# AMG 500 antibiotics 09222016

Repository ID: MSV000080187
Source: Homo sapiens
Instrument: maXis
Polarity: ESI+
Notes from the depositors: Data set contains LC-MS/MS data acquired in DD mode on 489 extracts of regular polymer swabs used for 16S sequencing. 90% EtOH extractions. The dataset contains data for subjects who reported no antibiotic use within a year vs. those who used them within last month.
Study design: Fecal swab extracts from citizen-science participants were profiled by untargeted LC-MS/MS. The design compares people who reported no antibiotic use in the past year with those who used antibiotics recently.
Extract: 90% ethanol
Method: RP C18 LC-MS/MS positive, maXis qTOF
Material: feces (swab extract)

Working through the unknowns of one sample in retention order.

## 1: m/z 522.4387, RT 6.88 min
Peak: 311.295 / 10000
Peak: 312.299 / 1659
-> Composition C28H60NO7+; not identified further. Some main peaks are unassigned, so the spectrum may be mixed.

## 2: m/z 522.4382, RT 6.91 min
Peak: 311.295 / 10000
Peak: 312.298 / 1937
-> Composition C28H60NO7+; not identified further. Some main peaks are unassigned, so the spectrum may be mixed.

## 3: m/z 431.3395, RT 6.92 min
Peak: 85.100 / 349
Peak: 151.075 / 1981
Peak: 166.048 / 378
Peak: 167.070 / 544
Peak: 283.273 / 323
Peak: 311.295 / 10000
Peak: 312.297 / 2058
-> Tentatively Sorbitan stearate, CCCCCCCCCCCCCCCCCC(=O)OCC(O)C1OCC(O)C1O or a related isomer (C24H46O6, [M+H]+).
Possible structures for C24H46O6 [M+H]+ (probability): Sorbitan stearate, CCCCCCCCCCCCCCCCCC(=O)OCC(O)C1OCC(O)C1O (0.62) | other (0.38)
Fragment ions: 151.075: C9H11O2+ | 167.070: C9H11O3+ | 311.295: C20H39O2+ loss of C4H8O4

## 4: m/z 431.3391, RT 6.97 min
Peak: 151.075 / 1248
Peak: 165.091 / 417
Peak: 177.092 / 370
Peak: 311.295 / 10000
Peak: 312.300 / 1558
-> Tentatively Sorbitan stearate, CCCCCCCCCCCCCCCCCC(=O)OCC(O)C1OCC(O)C1O or a related isomer (C24H46O6, [M+H]+).
Possible structures for C24H46O6 [M+H]+ (probability): Sorbitan stearate, CCCCCCCCCCCCCCCCCC(=O)OCC(O)C1OCC(O)C1O (0.61) | other (0.39)
Fragment ions: 151.075: C9H11O2+ | 165.091: C10H13O2+ | 311.295: C20H39O2+ loss of C4H8O4

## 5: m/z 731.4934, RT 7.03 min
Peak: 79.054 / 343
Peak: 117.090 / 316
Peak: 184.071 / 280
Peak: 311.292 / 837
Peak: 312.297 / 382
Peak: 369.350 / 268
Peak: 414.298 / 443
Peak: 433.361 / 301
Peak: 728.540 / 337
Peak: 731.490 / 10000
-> No confident formula. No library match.

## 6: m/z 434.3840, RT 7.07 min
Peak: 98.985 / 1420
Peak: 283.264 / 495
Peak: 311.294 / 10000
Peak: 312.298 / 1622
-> Composition C24H52NO5+; not identified further. Some main peaks are unassigned, so the spectrum may be mixed.

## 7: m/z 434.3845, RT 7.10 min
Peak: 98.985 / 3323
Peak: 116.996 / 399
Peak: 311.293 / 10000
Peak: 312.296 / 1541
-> Composition C24H52NO5+; not identified further. Some main peaks are unassigned, so the spectrum may be mixed.

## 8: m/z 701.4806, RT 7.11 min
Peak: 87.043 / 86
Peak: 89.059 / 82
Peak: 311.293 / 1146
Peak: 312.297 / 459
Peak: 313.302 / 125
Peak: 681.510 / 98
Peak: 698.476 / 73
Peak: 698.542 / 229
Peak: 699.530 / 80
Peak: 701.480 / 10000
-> Likely CCCCCCCCCCCCCCCCCC(=O)OCCOCCOCCOCCOCCOCCOCCOCCOC(C)=O or a close isomer (C36H70O11, [M+Na]+).
Possible structures for C36H70O11 [M+Na]+ (probability): CCCCCCCCCCCCCCCCCC(=O)OCCOCCOCCOCCOCCOCCOCCOCCOC(C)=O (0.73) | other (0.27)
Fragment ions: 87.043: C4H7O2+ | 89.059: C4H9O2+ | 311.293: C20H39O2+ | 701.480: precursor

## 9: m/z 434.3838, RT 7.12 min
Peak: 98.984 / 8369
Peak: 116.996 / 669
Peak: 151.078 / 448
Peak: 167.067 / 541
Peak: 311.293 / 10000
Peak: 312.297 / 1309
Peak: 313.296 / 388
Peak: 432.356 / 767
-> Ion C24H52NO5+, likely [M+NH4]+ of C24H48O5; structure open. Some main peaks are unassigned, so the spectrum may be mixed.

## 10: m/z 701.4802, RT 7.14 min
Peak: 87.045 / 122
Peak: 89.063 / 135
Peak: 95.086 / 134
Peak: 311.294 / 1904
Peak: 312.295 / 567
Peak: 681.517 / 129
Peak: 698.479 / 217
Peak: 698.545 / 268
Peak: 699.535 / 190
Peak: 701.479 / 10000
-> Tentatively CCCCCCCCCCCCCCCCCC(=O)OCCOCCOCCOCCOCCOCCOCCOCCOC(C)=O or a related isomer (C36H70O11, [M+Na]+). A better scan would help confirm this.
Possible structures for C36H70O11 [M+Na]+ (probability): CCCCCCCCCCCCCCCCCC(=O)OCCOCCOCCOCCOCCOCCOCCOCCOC(C)=O (0.70) | other (0.30)
Fragment ions: 87.045: C4H7O2+ | 95.086: C7H11+ | 311.294: C20H39O2+ | 701.479: precursor

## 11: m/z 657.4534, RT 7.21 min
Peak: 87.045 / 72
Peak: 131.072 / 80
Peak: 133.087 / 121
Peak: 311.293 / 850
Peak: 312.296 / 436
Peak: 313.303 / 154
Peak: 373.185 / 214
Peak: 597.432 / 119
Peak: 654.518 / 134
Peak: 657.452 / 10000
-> Tentatively CCCCCCCCCCCCCCCCCC(=O)OCCOCCOCCOCCOCCOCCOCCOC(C)=O or a related isomer (C34H66O10, [M+Na]+). Class: Fatty Acyls.
Possible structures for C34H66O10 [M+Na]+ (probability): CCCCCCCCCCCCCCCCCC(=O)OCCOCCOCCOCCOCCOCCOCCOC(C)=O (0.55) | other (0.45)
Fragment ions: 87.045: C4H7O2+ | 131.072: C6H11O3+ | 311.293: C20H39O2+ | 373.185: C16H30NaO8+ | 597.432: C32H62NaO8+ loss of C2H4O2 | 657.452: precursor

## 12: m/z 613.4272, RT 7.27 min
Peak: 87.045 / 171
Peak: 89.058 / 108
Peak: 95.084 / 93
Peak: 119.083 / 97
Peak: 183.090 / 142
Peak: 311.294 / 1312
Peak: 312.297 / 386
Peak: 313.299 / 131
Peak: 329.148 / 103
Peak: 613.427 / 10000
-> Tentatively CCCCCCCCCCCC(=O)OCCOCCOCCOCCOCCOCCOC(=O)CCCCCCC or a related isomer (C32H62O9, [M+Na]+). This ion alone may not settle the call.
Fragment ions: 87.045: C4H7O2+ | 311.294: C20H39O2+ | 613.427: precursor

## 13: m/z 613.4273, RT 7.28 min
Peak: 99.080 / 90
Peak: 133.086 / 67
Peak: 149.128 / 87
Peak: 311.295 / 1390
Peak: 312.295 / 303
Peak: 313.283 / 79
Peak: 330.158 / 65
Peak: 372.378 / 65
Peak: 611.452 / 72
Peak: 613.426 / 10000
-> Tentatively CCCCCCCCCCCC(=O)OCCOCCOCCOCCOCCOCCOC(=O)CCCCCCC or a related isomer (C32H62O9, [M+Na]+). This ion alone may not settle the call.
Fragment ions: 99.080: C6H11O+ | 311.295: C20H39O2+ | 613.426: precursor

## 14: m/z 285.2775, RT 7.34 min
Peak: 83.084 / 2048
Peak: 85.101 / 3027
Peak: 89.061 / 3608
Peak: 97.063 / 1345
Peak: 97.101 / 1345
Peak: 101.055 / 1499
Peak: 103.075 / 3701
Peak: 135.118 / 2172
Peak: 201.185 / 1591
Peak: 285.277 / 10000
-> Ion C18H37O2+, likely [M+H]+ of C18H36O2; structure open. Class: Fatty Acyls.
Fragment ions: 83.084: C6H11+ | 85.101: C6H13+ | 97.063: C6H9O+ loss of C12H28O | 97.101: C7H13+ loss of C11H24O2 | 103.075: C5H11O2+ loss of C13H26 | 135.118: C10H15+ loss of C8H22O2 | 201.185: C12H25O2+ loss of C6H12 | 285.277: precursor

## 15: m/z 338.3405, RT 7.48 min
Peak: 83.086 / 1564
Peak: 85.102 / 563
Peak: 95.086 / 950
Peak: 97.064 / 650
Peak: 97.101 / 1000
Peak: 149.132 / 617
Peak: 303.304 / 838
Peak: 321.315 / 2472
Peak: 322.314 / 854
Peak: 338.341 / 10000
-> Ion C22H44NO+, likely [M+H]+ of C22H43NO; structure open. Class: Fatty Acyls.
Fragment ions: 83.086: C6H11+ | 85.102: C6H13+ | 95.086: C7H11+ | 97.064: C6H9O+ | 97.101: C7H13+ | 149.132: C11H17+ loss of C11H27NO | 303.304: C22H39+ loss of H2O + NH3 | 321.315: C22H41O+ loss of NH3 | 322.314: C21H40NO+ loss of CH4 | 338.341: precursor

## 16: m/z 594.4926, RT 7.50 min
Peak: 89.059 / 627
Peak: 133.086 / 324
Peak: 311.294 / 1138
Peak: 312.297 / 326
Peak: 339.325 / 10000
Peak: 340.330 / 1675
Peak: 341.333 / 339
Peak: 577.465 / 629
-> Ion C32H68NO8+, likely [M+NH4]+ of C32H64O8; structure open. Some main peaks are unassigned, so the spectrum may be mixed.

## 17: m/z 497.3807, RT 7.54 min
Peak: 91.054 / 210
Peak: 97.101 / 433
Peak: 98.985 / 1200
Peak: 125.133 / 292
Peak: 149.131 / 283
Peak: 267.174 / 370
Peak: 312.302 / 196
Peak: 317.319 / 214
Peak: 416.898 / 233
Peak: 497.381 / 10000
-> Neutral losses: C6H12O6 to 317.319. Small ions: 125.133 C9H17+, 97.101 C7H13+. No confident formula. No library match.

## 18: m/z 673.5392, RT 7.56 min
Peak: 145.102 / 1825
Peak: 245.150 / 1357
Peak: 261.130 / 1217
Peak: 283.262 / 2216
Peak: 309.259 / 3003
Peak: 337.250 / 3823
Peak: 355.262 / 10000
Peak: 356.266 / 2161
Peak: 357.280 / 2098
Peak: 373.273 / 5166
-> Ion C42H73O6+, likely [M+H]+ of C42H72O6; structure open. Class: Steroids and steroid derivatives.
Fragment ions: 145.102: C11H13+ | 261.130: C19H17O+ | 283.262: C18H35O2+ | 309.259: C23H33+ | 337.250: C24H33O+ | 355.262: C24H35O2+ | 357.280: C24H37O2+ | 373.273: C24H37O3+

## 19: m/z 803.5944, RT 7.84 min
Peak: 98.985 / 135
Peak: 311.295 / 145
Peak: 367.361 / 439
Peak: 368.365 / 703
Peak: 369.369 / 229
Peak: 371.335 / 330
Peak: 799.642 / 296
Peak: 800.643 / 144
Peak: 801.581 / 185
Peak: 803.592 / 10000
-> No confident formula. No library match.

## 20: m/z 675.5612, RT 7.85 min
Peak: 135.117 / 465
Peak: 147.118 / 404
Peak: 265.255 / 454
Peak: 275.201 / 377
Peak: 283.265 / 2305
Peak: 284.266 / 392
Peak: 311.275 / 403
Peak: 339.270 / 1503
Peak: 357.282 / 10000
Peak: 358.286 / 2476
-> Ion C42H75O6+, likely [M+H]+ of C42H74O6; structure open. Class: Steroids and steroid derivatives.
Possible structures for C42H74O6 [M+H]+ (probability): CCCCCCC(O)CCCCCCCCCCC(=O)OC1CCC2(C)C(CCC3C2CC(O)C2(C)C(C(C)CCC(=O)O)CCC32)C1 (in silico) (0.08) | CCCCCCC(O)CCCCCCCCCCC(=O)OC1CCC2(C)C(C1)CC(O)C1C2CCC2(C)C(C(C)CCC(=O)O)CCC12 (in silico) (0.06) | other (0.86)
Fragment ions: 135.117: C10H15+ | 147.118: C11H15+ | 265.255: C18H33O+ | 283.265: C18H35O2+ | 311.275: C23H35+ | 339.270: C24H35O+ | 357.282: C24H37O2+

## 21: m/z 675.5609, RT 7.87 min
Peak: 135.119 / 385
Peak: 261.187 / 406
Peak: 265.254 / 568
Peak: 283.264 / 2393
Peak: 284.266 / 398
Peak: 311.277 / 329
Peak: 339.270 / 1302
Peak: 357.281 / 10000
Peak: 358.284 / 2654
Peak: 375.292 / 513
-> Ion C42H75O6+, likely [M+H]+ of C42H74O6; structure open. Class: Steroids and steroid derivatives.
Possible structures for C42H74O6 [M+H]+ (probability): CCCCCCC(O)CCCCCCCCCCC(=O)OC1CCC2(C)C(CCC3C2CC(O)C2(C)C(C(C)CCC(=O)O)CCC32)C1 (in silico) (0.08) | CCCCCCC(O)CCCCCCCCCCC(=O)OC1CCC2(C)C(C1)CC(O)C1C2CCC2(C)C(C(C)CCC(=O)O)CCC12 (in silico) (0.06) | other (0.86)
Fragment ions: 261.187: C17H25O2+ | 265.254: C18H33O+ | 283.264: C18H35O2+ | 339.270: C24H35O+ | 357.281: C24H37O2+ | 375.292: C24H39O3+

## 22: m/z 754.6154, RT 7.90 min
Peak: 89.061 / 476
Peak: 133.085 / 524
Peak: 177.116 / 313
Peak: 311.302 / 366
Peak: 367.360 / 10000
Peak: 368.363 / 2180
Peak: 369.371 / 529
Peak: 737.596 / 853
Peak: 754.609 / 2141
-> Ranked ion formulas (unconfirmed): C51H80NO3+ 0.10. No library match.

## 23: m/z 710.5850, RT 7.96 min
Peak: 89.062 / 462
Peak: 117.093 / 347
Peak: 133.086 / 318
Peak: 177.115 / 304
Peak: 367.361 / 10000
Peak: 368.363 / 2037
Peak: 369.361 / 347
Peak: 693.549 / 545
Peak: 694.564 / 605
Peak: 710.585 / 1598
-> Tentatively CCCCCCCCCCCCCCCCCCCCCC(=O)OCCOCCOCCOCCOCCOCCOCCOCCO or a related isomer (C38H76O10, [M+NH4]+). Class: Fatty Acyls.
Possible structures for C38H76O10 [M+NH4]+ (probability): CCCCCCCCCCCCCCCCCCCCCC(=O)OCCOCCOCCOCCOCCOCCOCCOCCO (0.67) | other (0.33)
Fragment ions: 367.361: C24H47O2+ | 693.549: C38H77O10+ loss of NH3 | 710.585: precursor

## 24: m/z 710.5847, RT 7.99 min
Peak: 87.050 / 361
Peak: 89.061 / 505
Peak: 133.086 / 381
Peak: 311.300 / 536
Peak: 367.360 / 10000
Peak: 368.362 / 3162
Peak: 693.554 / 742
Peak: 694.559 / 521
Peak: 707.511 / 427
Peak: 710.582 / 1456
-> Tentatively CCCCCCCCCCCCCCCCCCCCCC(=O)OCCOCCOCCOCCOCCOCCOCCOCCO or a related isomer (C38H76O10, [M+NH4]+). Class: Fatty Acyls.
Possible structures for C38H76O10 [M+NH4]+ (probability): CCCCCCCCCCCCCCCCCCCCCC(=O)OCCOCCOCCOCCOCCOCCOCCOCCO (0.65) | other (0.35)
Fragment ions: 367.360: C24H47O2+ | 693.554: C38H77O10+ loss of NH3 | 710.582: precursor

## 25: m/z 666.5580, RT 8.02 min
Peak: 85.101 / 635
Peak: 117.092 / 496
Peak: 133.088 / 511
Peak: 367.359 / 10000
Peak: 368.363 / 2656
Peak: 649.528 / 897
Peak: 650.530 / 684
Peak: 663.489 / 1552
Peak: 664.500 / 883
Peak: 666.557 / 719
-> Small ions: 85.101 C6H13+. Ranked ion formulas (unconfirmed): C42H72N3O3+ 0.23. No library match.

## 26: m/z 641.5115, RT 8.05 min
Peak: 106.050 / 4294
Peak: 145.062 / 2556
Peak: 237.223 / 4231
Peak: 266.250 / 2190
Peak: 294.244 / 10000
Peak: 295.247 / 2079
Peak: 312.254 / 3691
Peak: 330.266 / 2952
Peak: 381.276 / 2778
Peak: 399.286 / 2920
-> Ion C36H69N2O7+, likely [M+H]+ of C36H68N2O7; structure open. Class: Carboxylic acids and derivatives.
Possible structures for C36H68N2O7 [M+H]+ (probability): Topostin D (D640), CCCCCCCCCCCCCC(CC(=O)NCC(=O)NC(CO)C(=O)O)OC(=O)CCCCCCCCCCCC(C)C (0.14) | CC(C)CCCCCCCCCCCC(=O)OC(CCCCCCCCCCC(C)C)CC(=O)NCC(=O)NC(CO)C(=O)O (0.14) | NAGlySer 15:0/16:0, CCCCCCCCCCCCCCC(=O)OC(CCCCCCCC)CCCCCCC(=O)NCC(=O)NC(CO)C(=O)O (0.04) | other (0.68)
Fragment ions: 106.050: C3H8NO3+ | 145.062: C5H9N2O3+ | 237.223: C16H29O+ | 266.250: C17H32NO+ | 294.244: C18H32NO2+ | 312.254: C18H34NO3+ | 330.266: C18H36NO4+ | 381.276: C21H37N2O4+ | 399.286: C21H39N2O5+

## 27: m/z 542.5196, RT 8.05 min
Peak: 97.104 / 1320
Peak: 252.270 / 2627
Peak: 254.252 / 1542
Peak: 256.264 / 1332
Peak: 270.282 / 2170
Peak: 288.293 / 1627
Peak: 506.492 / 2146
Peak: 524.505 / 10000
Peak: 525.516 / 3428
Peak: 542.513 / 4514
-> A weak lead: Cer 33:0;O3, C33H67NO4, [M+H]+.
Fragment ions: 252.270: C17H34N+ | 256.264: C16H34NO+ | 270.282: C17H36NO+ | 288.293: C17H38NO2+ | 506.492: C33H64NO2+ loss of 2 H2O | 524.505: C33H66NO3+ loss of H2O | 542.513: precursor

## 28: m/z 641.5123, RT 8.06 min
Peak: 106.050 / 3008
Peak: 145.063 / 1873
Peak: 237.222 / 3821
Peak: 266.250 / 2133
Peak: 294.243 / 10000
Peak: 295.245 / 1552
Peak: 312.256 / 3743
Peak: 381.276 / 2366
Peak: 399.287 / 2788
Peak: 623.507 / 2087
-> Ion C36H69N2O7+, likely [M+H]+ of C36H68N2O7; structure open. Class: Carboxylic acids and derivatives.
Possible structures for C36H68N2O7 [M+H]+ (probability): Topostin D (D640), CCCCCCCCCCCCCC(CC(=O)NCC(=O)NC(CO)C(=O)O)OC(=O)CCCCCCCCCCCC(C)C (0.14) | CC(C)CCCCCCCCCCCC(=O)OC(CCCCCCCCCCC(C)C)CC(=O)NCC(=O)NC(CO)C(=O)O (0.14) | NAGlySer 15:0/16:0, CCCCCCCCCCCCCCC(=O)OC(CCCCCCCC)CCCCCCC(=O)NCC(=O)NC(CO)C(=O)O (0.04) | other (0.68)
Fragment ions: 106.050: C3H8NO3+ | 145.063: C5H9N2O3+ | 237.222: C16H29O+ | 266.250: C17H32NO+ | 294.243: C18H32NO2+ | 312.256: C18H34NO3+ | 381.276: C21H37N2O4+ | 399.287: C21H39N2O5+ | 623.507: C36H67N2O6+ loss of H2O

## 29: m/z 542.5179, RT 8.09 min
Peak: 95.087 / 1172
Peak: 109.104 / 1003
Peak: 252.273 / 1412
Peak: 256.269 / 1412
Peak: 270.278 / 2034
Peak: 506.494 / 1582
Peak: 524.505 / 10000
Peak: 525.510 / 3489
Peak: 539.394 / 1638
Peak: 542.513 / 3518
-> Ion C33H68NO4+, likely [M+H]+ of C33H67NO4; structure open.
Fragment ions: 95.087: C7H11+ | 270.278: C17H36NO+ | 506.494: C33H64NO2+ loss of 2 H2O | 524.505: C33H66NO3+ loss of H2O | 542.513: precursor

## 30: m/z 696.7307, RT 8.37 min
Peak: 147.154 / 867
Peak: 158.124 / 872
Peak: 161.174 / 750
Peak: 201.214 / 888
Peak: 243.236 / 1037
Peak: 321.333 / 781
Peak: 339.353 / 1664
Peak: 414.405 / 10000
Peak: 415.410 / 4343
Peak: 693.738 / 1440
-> Ranked ion formulas (unconfirmed): C45H94NO3+ 0.11. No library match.

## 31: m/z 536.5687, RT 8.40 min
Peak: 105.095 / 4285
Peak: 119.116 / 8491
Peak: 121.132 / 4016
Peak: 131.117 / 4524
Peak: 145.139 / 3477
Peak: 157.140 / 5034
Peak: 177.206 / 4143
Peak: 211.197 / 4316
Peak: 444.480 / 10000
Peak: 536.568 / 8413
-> Small ions: 119.116 C5H15N2O+. No confident formula. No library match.

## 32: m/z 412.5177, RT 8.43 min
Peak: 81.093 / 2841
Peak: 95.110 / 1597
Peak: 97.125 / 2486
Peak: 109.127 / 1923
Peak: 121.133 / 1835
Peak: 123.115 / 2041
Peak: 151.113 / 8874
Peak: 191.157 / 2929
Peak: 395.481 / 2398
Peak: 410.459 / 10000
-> No confident formula. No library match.

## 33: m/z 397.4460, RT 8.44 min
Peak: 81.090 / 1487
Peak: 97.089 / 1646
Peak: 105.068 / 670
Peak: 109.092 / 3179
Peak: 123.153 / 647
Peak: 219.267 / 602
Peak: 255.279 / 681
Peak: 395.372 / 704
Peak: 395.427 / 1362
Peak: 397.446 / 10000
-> No confident formula. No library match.

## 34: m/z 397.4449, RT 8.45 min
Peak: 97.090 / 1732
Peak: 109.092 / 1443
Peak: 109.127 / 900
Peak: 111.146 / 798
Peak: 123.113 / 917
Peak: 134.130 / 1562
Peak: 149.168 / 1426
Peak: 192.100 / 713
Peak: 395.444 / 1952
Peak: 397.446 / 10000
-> Small ions: 134.130 C5H16N3O+. No confident formula. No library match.
